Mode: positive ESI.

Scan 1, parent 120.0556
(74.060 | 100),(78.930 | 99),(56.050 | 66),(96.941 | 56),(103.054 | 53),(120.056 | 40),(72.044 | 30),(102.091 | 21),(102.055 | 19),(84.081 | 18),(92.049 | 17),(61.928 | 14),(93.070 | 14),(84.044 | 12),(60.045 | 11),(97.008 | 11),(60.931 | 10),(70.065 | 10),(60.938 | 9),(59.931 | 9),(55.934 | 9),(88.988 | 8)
Composition C6H6N3+; not identified further. A better scan would help confirm this. Retention 63 s.

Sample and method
Species: Mus musculus
Acquired on: Q Exactive
Study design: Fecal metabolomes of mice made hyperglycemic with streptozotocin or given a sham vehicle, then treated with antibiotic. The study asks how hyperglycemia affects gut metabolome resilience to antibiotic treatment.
Material: feces
Method: Q Exactive
Strain: C57BL/6J
Data set: Hyperglycemic Gut Antibiotic Resilience
Tags: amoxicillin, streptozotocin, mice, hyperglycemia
